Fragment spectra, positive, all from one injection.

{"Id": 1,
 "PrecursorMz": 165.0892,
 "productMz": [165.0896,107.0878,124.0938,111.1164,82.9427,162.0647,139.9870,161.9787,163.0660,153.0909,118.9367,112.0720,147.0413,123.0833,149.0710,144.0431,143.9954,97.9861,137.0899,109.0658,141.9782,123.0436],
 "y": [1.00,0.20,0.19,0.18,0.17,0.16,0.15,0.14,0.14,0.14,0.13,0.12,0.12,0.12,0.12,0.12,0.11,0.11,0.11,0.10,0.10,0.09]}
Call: The ion is C8H14NaO2+. Another ion of the same compound would help confirm this. Much of the strong signal is not assigned to this ion. RT 2.6 min.

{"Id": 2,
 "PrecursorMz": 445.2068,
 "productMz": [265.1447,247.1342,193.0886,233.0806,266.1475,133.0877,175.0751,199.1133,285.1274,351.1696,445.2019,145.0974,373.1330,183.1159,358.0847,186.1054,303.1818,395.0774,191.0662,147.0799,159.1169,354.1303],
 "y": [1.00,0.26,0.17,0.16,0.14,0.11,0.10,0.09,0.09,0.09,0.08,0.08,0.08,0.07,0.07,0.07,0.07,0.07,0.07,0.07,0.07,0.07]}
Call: [M+H]+ of C21H32O10; a weak lead is dihydrophaseic acid 4-O-glucoside, CC(C=CC1(O)C2(C)COC1(C)CC(OC1OC(CO)C(O)C(O)C1O)C2)=CC(=O)O or something close to it. RT 2.6 min.
Peaks:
445.2019: C21H33O10+ precursor
303.1818: C15H27O6+
265.1447: C15H21O4+
247.1342: C15H19O3+
233.0806: C13H13O4+
199.1133: C14H15O+
183.1159: C14H15+
175.0751: C11H11O2+
159.1169: C12H15+
147.0799: C10H11O+
Chance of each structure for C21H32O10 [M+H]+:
58% dihydrophaseic acid 4-O-glucoside, CC(C=CC1(O)C2(C)COC1(C)CC(OC1OC(CO)C(O)C(O)C1O)C2)=CC(=O)O
42% other

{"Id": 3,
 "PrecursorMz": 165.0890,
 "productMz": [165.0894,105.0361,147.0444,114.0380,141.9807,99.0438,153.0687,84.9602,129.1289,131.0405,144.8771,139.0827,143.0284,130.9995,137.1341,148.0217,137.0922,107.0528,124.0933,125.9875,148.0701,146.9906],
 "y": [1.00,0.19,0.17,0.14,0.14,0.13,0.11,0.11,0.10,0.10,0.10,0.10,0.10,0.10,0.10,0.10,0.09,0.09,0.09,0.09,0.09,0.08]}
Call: The ion is C8H14NaO2+. Another ion of the same compound would help confirm this. RT 2.6 min.

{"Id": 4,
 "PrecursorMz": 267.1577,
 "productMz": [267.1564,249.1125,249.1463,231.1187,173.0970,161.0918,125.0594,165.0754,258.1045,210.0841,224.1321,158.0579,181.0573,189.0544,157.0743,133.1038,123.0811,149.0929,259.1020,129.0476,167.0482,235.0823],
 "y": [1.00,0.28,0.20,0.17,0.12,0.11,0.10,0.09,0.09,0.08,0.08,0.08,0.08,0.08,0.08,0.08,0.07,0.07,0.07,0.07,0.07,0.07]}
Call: Mass differences fit H2O to 249.1463. No formula scored well. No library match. RT 2.7 min.

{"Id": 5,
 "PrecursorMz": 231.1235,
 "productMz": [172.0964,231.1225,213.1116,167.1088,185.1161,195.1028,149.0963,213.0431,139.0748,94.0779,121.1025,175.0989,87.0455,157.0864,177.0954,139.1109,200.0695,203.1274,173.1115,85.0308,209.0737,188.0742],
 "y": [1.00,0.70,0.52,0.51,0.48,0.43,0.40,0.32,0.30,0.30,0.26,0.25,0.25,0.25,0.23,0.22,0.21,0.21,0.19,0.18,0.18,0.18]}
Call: Tentative composition C11H19O5+. RT 2.7 min.

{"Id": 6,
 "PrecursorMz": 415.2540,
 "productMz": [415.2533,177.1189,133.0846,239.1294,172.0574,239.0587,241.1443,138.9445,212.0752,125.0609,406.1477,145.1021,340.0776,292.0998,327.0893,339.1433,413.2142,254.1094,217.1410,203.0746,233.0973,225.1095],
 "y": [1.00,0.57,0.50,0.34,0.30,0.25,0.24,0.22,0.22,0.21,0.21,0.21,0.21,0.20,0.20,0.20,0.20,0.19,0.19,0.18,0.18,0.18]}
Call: Tentative composition C18H39O10+. This scan alone may not settle the call. Much of the strong signal is not assigned to this ion. RT 2.7 min.

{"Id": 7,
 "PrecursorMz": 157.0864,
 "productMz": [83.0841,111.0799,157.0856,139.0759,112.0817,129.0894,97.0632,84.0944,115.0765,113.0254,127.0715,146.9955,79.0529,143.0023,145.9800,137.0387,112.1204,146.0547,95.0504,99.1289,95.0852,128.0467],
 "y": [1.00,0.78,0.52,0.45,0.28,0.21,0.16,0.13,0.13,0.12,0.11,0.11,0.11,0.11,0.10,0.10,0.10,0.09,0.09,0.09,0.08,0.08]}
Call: Likely formula C8H12O3 ([M+H]+, ion C8H13O3+). This scan alone may not settle the call. RT 2.7 min.
Peaks:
157.0856: C8H13O3+ precursor
139.0759: C8H11O2+ loss of H2O
115.0765: C6H11O2+ loss of C2H2O
111.0799: C7H11O+ loss of CH2O2
95.0852: C7H11+ loss of CH2O3
95.0504: C6H7O+ loss of C2H6O2
83.0841: C6H11+ loss of C2H2O3
79.0529: C6H7+ loss of C2H6O3
Chance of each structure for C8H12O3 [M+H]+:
10% 3,3,5-trimethyloxane-2,6-dione, CC1CC(C)(C)C(=O)OC1=O
90% other

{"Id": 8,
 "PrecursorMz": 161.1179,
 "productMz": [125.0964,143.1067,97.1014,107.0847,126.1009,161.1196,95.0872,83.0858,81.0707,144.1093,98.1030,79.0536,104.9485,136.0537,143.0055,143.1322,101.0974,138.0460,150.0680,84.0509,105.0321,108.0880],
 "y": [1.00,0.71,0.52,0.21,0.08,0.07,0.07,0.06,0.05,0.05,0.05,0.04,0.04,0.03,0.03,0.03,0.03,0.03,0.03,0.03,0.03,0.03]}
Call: The ion is C8H17O3+. This scan alone may not settle the call. RT 2.8 min.
Peaks:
143.1067: C8H15O2+ loss of H2O
125.0964: C8H13O+ loss of 2 H2O
107.0847: C8H11+ loss of 3 H2O
97.1014: C7H13+ loss of CH2O2 + H2O
83.0858: C6H11+ loss of C2H6O3
81.0707: C6H9+ loss of C2H8O3
79.0536: C6H7+ loss of C2H10O3

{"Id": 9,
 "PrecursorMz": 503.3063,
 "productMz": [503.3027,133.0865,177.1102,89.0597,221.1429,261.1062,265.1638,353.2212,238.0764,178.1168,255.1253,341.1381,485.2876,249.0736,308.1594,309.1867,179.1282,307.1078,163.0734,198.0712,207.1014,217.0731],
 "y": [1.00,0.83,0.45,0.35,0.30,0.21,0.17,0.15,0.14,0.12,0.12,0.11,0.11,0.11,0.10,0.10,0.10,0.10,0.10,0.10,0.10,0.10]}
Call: Likely undecaethylene glycol, OCCOCCOCCOCCOCCOCCOCCOCCOCCOCCOCCO (C22H46O12, [M+H]+). RT 2.9 min.

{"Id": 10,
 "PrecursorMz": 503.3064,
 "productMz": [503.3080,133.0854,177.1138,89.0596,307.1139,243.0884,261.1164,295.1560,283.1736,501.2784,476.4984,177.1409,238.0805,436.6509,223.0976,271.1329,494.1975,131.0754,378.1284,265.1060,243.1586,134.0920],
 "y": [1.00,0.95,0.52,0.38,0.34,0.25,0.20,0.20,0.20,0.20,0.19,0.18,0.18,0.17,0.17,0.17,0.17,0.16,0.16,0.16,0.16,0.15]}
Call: Likely undecaethylene glycol, OCCOCCOCCOCCOCCOCCOCCOCCOCCOCCOCCO (C22H46O12, [M+H]+). RT 2.9 min.

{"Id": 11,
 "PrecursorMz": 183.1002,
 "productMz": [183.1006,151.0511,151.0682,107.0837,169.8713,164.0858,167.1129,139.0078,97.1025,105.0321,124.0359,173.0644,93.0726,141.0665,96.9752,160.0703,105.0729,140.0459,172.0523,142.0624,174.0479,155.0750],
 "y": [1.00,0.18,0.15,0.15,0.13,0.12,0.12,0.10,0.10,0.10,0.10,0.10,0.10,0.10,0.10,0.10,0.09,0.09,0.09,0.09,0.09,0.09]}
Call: The ion is C8H16NaO3+. Another ion of the same compound would help confirm this. RT 2.9 min.

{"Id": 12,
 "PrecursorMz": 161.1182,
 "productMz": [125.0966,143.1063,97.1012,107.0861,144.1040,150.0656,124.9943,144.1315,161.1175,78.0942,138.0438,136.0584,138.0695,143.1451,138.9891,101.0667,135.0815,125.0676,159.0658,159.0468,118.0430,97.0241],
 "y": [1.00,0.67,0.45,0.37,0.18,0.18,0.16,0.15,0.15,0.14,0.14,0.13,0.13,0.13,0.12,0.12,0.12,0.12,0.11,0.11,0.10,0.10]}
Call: Likely formula C8H16O3 ([M+H]+, ion C8H17O3+). RT 2.9 min.
Peaks:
161.1175: C8H17O3+ precursor
143.1063: C8H15O2+ loss of H2O
125.0966: C8H13O+ loss of 2 H2O
107.0861: C8H11+ loss of 3 H2O
97.1012: C7H13+ loss of CH2O2 + H2O
Chance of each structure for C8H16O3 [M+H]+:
11% 3,6-dihydroxyoctanal, CCC(O)CCC(O)CC=O
5% 3-Hydroxyoctanoic acid, CCCCCC(O)CC(=O)O
4% 2-(2-hydroxypropan-2-yl)oxan-2-ol, CC(C)(O)C1(O)CCCCO1
80% other

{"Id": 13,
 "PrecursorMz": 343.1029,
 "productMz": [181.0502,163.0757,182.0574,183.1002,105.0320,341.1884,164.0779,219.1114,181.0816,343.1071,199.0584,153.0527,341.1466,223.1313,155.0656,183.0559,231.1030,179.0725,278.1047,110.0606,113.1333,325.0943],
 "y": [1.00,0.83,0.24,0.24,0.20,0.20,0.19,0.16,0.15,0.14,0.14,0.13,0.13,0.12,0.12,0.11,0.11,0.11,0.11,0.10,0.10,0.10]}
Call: Likely formula C15H20O10 ([M+H-H2O]+, ion C15H19O9+). This scan alone may not settle the call. RT 2.9 min.
Peaks:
325.0943: C15H17O8+ loss of H2O
231.1030: C14H15O3+
199.0584: C9H11O5+
183.1002: C10H15O3+
181.0502: C9H9O4+
163.0757: C10H11O2+
Chance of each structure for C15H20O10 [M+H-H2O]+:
42% COc1cc(C(=O)OCC2OC(O)C(O)C(O)C2O)cc(OC)c1O
8% Benzoic acid + 1O, 2MeO, O-Hex, COc1cc(C(=O)OC2OC(CO)C(O)C(O)C2O)cc(OC)c1O
4% COc1cc(C(=O)OC2C(O)OC(CO)C(O)C2O)cc(OC)c1O
3% COc1cc(C(=O)OCC(O)C(O)C(O)C(O)C=O)cc(OC)c1O (in silico)
43% other

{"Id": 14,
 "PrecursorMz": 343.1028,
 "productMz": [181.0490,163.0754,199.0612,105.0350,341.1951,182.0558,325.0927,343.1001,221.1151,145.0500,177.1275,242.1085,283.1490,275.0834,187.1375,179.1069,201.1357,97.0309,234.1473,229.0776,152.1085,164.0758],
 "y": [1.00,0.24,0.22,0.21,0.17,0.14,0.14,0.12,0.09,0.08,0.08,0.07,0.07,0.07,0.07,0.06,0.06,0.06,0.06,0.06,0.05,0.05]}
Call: Tentative composition C15H19O9+. RT 3.0 min.
Peaks:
343.1001: C15H19O9+ precursor
325.0927: C15H17O8+ loss of H2O
199.0612: C9H11O5+
181.0490: C9H9O4+
179.1069: C11H15O2+
177.1275: C12H17O+
163.0754: C10H11O2+
145.0500: C6H9O4+
105.0350: C7H5O+

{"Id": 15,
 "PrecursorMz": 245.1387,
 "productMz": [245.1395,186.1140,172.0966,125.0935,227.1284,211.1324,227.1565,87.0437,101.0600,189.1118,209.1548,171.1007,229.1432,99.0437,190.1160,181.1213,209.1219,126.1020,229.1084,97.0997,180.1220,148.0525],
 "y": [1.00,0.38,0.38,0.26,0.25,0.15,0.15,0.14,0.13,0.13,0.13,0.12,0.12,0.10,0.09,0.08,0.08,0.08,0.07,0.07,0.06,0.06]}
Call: Tentative composition C12H21O5+. This scan alone may not settle the call. RT 3.0 min.

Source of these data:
Organism: Homo sapiens
MS platform: maXis (Bruker Daltonics maXis series)
Preparation in this study: Stool swab extraction in 96-well plates; C18 reversed-phase LC-MS/MS, positive mode, maXis QTOF.
Study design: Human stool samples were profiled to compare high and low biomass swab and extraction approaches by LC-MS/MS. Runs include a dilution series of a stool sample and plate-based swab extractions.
Run details: material: human stool
Data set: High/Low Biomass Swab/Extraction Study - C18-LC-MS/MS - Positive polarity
